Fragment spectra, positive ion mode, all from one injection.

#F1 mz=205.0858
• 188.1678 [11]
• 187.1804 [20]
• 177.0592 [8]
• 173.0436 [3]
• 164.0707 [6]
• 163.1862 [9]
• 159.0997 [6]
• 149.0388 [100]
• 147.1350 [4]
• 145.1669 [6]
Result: Composition C12H13O3+; not identified further. Elutes at 20.1 min.

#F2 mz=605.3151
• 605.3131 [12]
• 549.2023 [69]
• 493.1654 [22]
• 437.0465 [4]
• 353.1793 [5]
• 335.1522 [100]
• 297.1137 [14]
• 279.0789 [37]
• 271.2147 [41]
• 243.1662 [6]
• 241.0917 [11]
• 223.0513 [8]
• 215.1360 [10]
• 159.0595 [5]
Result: Composition C33H51O6P2+; not identified further. A better scan would help confirm this. Elutes at 20.3 min.

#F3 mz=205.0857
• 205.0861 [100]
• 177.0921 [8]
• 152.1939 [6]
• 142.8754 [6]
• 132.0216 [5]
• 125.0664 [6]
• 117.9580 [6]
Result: Ion formula probably C12H13O3+. A better scan would help confirm this. Elutes at 20.8 min.

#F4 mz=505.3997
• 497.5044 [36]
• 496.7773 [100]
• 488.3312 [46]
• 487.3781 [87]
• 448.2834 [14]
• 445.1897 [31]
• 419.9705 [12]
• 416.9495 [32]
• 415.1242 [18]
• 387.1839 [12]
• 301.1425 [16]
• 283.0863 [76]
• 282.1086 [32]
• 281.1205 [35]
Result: Ion formula probably C30H53N2O4+. A better scan would help confirm this. Some main peaks are unassigned, so the spectrum may be mixed. Elutes at 19.1 min.

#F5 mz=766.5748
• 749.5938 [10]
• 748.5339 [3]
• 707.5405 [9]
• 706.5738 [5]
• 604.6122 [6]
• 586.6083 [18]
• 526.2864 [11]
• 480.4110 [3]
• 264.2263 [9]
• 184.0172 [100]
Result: Ion formula probably C44H81NO7P+. A better scan would help confirm this. Elutes at 19.7 min.

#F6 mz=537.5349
• 310.3108 [3]
• 299.3061 [47] [C18H39N2O+]
• 282.2794 [100] [C18H36NO+]
• 281.2957 [27] [C18H37N2+]
• 254.2482 [3]
Result: [M+H]+ of C34H68N2O2; a weak lead is N-[2-(hexadecanoylamino)ethyl]hexadecanamide, CCCCCCCCCCCCCCCC(=O)NCCNC(=O)CCCCCCCCCCCCCCC or something close to it. Likely class: Fatty Acyls. Elutes at 21.3 min.
Chance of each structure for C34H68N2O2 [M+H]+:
  N-[2-(hexadecanoylamino)ethyl]hexadecanamide, CCCCCCCCCCCCCCCC(=O)NCCNC(=O)CCCCCCCCCCCCCCC 0.57
  CCCCCCCCCCCCCCCCCC(=O)NCCNC(=O)CCCCCCCCCCCCC (in silico) 0.04
  not listed 0.39

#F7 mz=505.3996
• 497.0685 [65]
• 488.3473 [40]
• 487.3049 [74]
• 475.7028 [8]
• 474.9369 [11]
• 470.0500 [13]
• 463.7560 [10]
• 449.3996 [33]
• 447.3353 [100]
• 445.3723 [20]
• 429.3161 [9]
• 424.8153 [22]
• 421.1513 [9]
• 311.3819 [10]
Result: Ion formula probably C30H53N2O4+. Elutes at 20.6 min.

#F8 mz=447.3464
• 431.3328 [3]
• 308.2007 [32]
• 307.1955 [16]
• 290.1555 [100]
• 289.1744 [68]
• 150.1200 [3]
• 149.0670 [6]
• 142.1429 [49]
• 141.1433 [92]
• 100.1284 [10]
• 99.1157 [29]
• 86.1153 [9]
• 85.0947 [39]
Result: Ion formula probably C28H47O4+. Some main peaks are unassigned, so the spectrum may be mixed. Elutes at 20.6 min.

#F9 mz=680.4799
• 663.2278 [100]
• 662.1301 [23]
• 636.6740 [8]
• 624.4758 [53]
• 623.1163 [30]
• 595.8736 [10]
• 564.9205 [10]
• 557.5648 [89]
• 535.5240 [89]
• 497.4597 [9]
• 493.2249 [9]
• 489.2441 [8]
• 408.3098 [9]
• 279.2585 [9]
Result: Ion formula probably C42H67NO4P+. This ion alone may not settle the call. Elutes at 21.1 min.

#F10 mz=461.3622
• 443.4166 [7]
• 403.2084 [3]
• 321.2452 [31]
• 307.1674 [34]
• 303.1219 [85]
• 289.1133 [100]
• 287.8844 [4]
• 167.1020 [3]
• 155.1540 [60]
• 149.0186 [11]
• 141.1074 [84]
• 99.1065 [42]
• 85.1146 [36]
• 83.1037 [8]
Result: Composition C29H49O4+; not identified further. A better scan would help confirm this. Some main peaks are unassigned, so the spectrum may be mixed. Elutes at 20.7 min.

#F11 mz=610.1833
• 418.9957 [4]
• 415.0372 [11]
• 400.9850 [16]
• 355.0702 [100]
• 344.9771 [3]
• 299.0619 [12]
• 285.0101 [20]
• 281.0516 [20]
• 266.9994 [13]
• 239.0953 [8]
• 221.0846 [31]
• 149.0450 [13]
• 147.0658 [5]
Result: Low-mass fragments fit 149.0450 C5H9O5+, 147.0658 C6H11O4+. No formula scored well. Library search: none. Elutes at 20.3 min.

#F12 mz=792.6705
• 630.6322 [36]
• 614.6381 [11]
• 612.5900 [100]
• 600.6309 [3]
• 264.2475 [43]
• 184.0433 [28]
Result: Ion formula probably C48H90NO7+. A better scan would help confirm this. Elutes at 19.7 min.

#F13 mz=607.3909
• 551.3288 [25] [C34H48O4P+]
• 495.2664 [100] [C30H40O4P+]
• 439.2039 [24] [C26H32O4P+]
Result: Likely formula C38H55O4P ([M+H]+, ion C38H56O4P+). Likely class: Organic phosphoric acids and derivatives. Elutes at 21.0 min.
Chance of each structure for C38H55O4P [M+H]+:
  CC(C)(C)c1ccc(OP(=O)(Oc2ccc(C(C)(C)C)cc2C(C)(C)C)Oc2ccc(C(C)(C)C)cc2C(C)(C)C)cc1 (in silico) 0.16
  (2-tert-butylphenyl) bis(2,4-ditert-butylphenyl) phosphate, CC(C)(C)c1ccc(OP(=O)(Oc2ccccc2C(C)(C)C)Oc2ccc(C(C)(C)C)cc2C(C)(C)C)c(C(C)(C)C)c1 0.04
  not listed 0.80

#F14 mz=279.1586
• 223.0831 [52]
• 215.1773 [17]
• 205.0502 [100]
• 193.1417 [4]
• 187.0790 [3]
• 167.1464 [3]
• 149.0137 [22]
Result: Composition C16H23O4+; not identified further. A better scan would help confirm this. Some main peaks are unassigned, so the spectrum may be mixed. Elutes at 20.2 min.

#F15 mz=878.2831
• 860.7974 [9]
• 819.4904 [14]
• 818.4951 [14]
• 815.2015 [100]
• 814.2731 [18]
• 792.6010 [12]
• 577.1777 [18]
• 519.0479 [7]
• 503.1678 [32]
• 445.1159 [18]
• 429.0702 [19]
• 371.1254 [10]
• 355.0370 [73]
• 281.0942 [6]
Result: Reads as siloxane background ion. A better scan would help confirm this. Elutes at 19.8 min.

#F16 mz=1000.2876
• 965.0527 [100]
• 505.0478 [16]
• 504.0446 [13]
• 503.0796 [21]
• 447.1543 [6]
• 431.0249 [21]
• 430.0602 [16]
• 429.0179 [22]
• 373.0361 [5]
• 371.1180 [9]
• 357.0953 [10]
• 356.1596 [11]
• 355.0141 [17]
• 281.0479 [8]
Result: Reads as siloxane background ion. A better scan would help confirm this. Elutes at 19.0 min.

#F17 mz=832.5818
• 773.5097 [12] [C43H75NaO8P+]
• 649.5165 [100]
• 627.5355 [15] [C41H71O4+]
• 489.2383 [5] [C25H39NaO6P+]
• 341.3050 [9] [C21H41O3+]
• 146.9818 [44] [C2H5NaO4P+]
Result: A weak lead: PC 38:4, C46H84NO8P, [M+Na]+. Elutes at 20.5 min.

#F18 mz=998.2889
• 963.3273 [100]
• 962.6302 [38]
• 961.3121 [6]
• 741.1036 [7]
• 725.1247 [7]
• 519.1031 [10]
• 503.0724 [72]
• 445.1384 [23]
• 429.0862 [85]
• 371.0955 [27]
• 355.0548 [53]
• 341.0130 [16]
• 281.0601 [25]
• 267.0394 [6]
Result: Reads as siloxane background ion. A better scan would help confirm this. Elutes at 19.0 min.

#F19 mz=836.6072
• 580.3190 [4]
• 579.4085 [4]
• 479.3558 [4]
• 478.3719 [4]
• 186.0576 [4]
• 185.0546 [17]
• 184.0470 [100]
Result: Ion formula probably C44H86NO13+. A better scan would help confirm this. Some main peaks are unassigned, so the spectrum may be mixed. Elutes at 20.1 min.

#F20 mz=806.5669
• 806.5684 [31] [precursor]
• 747.4950 [55] [C41H73NaO8P+]
• 623.5013 [100]
• 601.5200 [25] [C39H69O4+]
• 491.2545 [3]
• 146.9820 [41] [C2H5NaO4P+]
Result: Likely the lipid PC 36:3 (C44H82NO8P, [M+Na]+). Elutes at 19.4 min.

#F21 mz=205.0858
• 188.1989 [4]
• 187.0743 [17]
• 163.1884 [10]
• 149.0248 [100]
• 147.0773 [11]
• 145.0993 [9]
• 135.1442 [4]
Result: Ion formula probably C12H13O3+. A better scan would help confirm this. Some main peaks are unassigned, so the spectrum may be mixed. Elutes at 19.3 min.

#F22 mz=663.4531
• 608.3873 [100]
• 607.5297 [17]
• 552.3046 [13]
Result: Composition C42H64O4P+; not identified further. A better scan would help confirm this. Some main peaks are unassigned, so the spectrum may be mixed. Elutes at 21.2 min.

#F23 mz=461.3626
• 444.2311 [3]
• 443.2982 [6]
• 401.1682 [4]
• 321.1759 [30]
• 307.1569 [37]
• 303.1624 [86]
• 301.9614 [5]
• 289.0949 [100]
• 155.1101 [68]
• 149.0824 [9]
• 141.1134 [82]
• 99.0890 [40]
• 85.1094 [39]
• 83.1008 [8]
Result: Composition C29H49O4+; not identified further. A better scan would help confirm this. Some main peaks are unassigned, so the spectrum may be mixed. Elutes at 19.9 min.

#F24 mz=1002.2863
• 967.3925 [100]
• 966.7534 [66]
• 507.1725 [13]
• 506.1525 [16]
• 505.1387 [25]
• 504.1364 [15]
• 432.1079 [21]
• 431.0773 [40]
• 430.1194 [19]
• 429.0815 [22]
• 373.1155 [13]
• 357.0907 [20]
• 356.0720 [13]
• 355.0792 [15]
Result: Reads as siloxane background ion. A better scan would help confirm this. Elutes at 19.0 min.

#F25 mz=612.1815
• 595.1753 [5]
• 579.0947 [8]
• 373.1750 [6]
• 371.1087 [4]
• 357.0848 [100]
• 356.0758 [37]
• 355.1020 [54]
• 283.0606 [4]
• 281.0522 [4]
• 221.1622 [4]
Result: Reads as siloxane background ion. A better scan would help confirm this. Elutes at 20.3 min.

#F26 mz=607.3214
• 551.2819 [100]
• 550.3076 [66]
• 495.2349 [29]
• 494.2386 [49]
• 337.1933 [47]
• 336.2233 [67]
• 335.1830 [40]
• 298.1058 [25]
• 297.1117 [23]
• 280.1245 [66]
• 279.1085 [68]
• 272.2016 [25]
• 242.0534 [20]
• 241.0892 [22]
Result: Ion formula probably C33H51O6P2+. What was isolated is the M+2 isotope of that ion. Elutes at 20.3 min.

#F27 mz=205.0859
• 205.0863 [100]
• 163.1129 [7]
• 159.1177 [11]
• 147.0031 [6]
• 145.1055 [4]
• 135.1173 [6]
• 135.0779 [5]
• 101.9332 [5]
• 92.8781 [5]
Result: Ion formula probably C12H13O3+. A better scan would help confirm this. Elutes at 19.7 min.

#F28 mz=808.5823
• 808.5842 [7] [precursor]
• 749.5108 [21] [C41H75NaO8P+]
• 625.5178 [97]
• 603.5361 [51] [C39H71O4+]
• 465.2383 [7] [C23H39NaO6P+]
• 146.9820 [100] [C2H5NaO4P+]
Result: Ion formula probably C44H84NNaO8P+. Likely class: Glycerophospholipids. Elutes at 20.7 min.

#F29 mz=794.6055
• 735.5676 [24] [C44H80O6P+]
• 734.5637 [11] [C44H79O6P+•]
• 526.3345 [13]
• 184.0434 [100]
Result: Ion formula probably C46H85NO7P+. Likely class: Glycerophospholipids. Elutes at 21.4 min.

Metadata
Instrument: LTQ Velos ETD
Preparation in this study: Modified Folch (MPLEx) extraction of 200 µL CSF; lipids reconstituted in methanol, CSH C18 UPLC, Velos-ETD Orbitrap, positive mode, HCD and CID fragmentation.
Method: lipidomics LC-MS/MS positive mode
Run type: pooled QC
Title: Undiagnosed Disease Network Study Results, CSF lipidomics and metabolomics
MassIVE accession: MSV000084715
